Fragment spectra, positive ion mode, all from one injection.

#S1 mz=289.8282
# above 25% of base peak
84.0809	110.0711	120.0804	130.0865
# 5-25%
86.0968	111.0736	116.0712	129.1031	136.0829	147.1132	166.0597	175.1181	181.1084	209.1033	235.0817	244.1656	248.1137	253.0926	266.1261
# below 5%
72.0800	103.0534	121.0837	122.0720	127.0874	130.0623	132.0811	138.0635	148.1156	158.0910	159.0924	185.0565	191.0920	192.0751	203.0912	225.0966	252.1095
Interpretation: Low-mass fragments fit 86.0968 C5H12N+, 84.0809 C5H10N+. Commonly read as 86.0968 (leucine or isoleucine immonium), 84.0809 (lysine or pipecolate immonium), though other structures fit. Retention time: 181 s.

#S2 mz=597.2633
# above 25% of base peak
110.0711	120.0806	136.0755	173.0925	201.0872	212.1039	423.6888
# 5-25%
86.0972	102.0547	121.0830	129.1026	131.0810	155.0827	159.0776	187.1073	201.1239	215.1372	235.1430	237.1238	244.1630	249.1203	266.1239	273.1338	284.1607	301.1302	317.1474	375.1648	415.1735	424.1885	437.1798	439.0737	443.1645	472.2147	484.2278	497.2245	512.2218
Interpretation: Low-mass fragments fit 131.0810 C5H11N2O2+, 110.0711 C5H8N3+, 102.0547 C4H8NO2+. Commonly read as 110.0711 (histidine immonium), though other structures fit. Retention time: 186 s.

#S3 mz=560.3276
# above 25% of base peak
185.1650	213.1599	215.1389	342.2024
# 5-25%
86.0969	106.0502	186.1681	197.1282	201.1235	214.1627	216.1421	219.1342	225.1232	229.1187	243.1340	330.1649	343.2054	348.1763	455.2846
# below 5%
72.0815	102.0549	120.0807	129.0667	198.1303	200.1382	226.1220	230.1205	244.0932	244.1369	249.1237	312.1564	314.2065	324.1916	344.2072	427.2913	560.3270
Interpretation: [M+H]+ of C25H45N5O9; a weak lead is CCC(C)C(NC(=O)C(NC(=O)C(CC(C)C)NC(=O)C(N)CCC(=O)O)C(C)C)C(=O)NC(CO)C(=O)O or something close to it. Retention time: 180 s.

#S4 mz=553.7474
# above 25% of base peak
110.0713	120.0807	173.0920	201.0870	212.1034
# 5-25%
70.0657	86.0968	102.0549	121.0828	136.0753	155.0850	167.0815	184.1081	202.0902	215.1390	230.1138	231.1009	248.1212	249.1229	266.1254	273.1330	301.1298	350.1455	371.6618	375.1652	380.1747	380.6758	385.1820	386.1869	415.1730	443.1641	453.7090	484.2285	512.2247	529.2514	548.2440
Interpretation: Low-mass fragments fit 173.0920 C7H13N2O3+, 102.0549 C4H8NO2+, 86.0968 C5H12N+. Retention time: 187 s.

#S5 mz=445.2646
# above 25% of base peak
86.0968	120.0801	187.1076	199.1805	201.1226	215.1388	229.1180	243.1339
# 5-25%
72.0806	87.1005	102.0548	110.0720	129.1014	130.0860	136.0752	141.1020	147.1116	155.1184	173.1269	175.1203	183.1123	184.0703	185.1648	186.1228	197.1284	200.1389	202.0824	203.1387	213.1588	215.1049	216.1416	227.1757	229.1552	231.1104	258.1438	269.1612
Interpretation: C20H37N4O7+; most likely C20H36N4O7 as [M+H]+. No structure assigned. Retention time: 186 s.

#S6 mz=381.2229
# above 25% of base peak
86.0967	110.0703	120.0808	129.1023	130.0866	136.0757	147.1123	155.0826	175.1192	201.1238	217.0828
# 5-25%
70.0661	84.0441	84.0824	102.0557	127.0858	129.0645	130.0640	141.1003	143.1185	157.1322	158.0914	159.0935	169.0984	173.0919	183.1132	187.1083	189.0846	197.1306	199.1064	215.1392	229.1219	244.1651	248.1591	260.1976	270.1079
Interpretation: Low-mass fragments fit 147.1123 C6H15N2O2+, 102.0557 C4H8NO2+, 86.0967 C5H12N+. Commonly read as 86.0967 (leucine or isoleucine immonium), though other structures fit. Retention time: 176 s.

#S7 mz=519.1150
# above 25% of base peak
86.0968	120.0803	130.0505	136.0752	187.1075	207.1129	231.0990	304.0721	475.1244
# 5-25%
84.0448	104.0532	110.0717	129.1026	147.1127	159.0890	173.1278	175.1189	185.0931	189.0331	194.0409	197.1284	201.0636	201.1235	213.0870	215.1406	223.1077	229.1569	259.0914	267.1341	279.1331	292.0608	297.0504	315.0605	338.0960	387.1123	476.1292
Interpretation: Mass differences fit CO2 to 475.1244. Ion formula probably C20H24N4NaO9S+. This ion alone may not settle the call. Retention time: 178 s.

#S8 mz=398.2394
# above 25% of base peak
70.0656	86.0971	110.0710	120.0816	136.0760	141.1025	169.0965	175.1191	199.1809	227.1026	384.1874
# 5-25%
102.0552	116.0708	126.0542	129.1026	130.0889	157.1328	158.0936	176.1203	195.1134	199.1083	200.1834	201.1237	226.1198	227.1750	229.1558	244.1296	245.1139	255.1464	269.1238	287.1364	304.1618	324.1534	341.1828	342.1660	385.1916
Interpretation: Low-mass fragments fit 110.0710 C5H8N3+, 86.0971 C5H12N+, 70.0656 C4H8N+. Commonly read as 110.0710 (histidine immonium), 86.0971 (leucine or isoleucine immonium), 70.0656 (proline immonium), though other structures fit. Retention time: 179 s.

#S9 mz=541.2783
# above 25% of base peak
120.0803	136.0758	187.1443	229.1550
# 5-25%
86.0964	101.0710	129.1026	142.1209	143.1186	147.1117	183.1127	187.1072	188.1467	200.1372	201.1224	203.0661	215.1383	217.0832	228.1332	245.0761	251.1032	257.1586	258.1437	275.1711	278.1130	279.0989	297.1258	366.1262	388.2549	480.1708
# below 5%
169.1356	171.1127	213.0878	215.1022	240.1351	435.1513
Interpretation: Low-mass fragments fit 143.1186 C7H15N2O+, 101.0710 C4H9N2O+, 86.0964 C5H12N+. Commonly read as 86.0964 (leucine or isoleucine immonium), though other structures fit. Retention time: 184 s.

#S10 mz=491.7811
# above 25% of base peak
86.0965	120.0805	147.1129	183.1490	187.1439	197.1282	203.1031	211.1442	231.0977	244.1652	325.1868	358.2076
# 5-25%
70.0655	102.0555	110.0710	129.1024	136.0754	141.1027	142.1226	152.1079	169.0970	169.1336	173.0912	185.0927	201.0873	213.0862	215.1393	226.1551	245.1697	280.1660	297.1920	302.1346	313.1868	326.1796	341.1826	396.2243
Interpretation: Low-mass fragments fit 152.1079 C9H14NO+, 147.1129 C6H15N2O2+, 86.0965 C5H12N+. Commonly read as 86.0965 (leucine or isoleucine immonium), though other structures fit. Retention time: 185 s.

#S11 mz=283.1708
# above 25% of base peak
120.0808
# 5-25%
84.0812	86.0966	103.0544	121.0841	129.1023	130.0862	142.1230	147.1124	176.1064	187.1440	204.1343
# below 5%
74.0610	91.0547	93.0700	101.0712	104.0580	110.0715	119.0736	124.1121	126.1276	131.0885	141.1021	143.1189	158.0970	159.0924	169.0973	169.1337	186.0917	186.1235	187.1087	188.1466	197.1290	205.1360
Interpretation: Low-mass fragments fit 103.0544 C8H7+. Retention time: 188 s.

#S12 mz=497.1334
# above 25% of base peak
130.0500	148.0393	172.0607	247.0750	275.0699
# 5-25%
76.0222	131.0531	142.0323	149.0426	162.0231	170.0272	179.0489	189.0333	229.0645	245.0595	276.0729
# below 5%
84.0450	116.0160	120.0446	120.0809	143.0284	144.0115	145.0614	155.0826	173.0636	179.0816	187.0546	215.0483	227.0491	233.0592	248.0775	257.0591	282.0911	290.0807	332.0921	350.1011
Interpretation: C20H25N4O9S+; most likely C20H24N4O9S as [M+H]+. No structure assigned. Likely class: Carboxylic acids and derivatives. Retention time: 177 s.
Ranked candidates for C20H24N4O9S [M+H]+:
  CC(=O)NC(CCC(=O)NC(CSC(=O)c1ccccc1NC=O)C(=O)NCC(=O)O)C(=O)O (in silico), p=0.10
  none of these, p=0.90

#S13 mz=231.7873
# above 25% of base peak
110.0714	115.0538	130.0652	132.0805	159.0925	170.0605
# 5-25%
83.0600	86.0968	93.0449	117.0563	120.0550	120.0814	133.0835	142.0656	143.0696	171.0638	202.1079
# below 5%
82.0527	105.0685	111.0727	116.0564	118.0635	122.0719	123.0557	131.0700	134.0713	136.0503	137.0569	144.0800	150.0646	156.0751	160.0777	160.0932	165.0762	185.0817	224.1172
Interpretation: Unknown. Retention time: 189 s.

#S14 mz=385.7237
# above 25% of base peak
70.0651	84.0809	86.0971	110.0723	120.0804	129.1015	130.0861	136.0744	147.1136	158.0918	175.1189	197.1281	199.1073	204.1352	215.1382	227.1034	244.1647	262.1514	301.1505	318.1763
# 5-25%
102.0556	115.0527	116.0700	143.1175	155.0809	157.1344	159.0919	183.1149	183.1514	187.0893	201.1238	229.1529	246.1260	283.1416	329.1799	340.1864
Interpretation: Low-mass fragments fit 86.0971 C5H12N+, 84.0809 C5H10N+, 70.0651 C4H8N+. Commonly read as 86.0971 (leucine or isoleucine immonium), 84.0809 (lysine or pipecolate immonium), 70.0651 (proline immonium), though other structures fit. Retention time: 184 s.

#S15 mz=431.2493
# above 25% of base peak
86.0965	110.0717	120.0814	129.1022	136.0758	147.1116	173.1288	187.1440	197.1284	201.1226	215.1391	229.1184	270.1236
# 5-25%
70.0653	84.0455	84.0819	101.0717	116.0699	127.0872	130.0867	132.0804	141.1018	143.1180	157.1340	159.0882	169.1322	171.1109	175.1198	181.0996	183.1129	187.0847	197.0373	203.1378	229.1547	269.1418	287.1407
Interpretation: C19H35N4O7+; most likely C19H34N4O7 as [M+H]+. No structure assigned. A better scan would help confirm this. Retention time: 184 s.

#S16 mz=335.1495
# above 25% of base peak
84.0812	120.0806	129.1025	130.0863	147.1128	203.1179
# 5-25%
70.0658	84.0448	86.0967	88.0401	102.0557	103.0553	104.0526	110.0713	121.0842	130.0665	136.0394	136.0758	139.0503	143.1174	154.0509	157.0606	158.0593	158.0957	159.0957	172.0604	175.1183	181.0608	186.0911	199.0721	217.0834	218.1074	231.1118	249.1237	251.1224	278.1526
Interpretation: Low-mass fragments fit 147.1128 C6H15N2O2+, 130.0665 C9H8N+, 84.0812 C5H10N+. Commonly read as 130.0665 (indole methylene), 84.0812 (lysine or pipecolate immonium), though other structures fit. Retention time: 175 s.

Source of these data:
Sample origin: Mus musculus
MS platform: impact
Sample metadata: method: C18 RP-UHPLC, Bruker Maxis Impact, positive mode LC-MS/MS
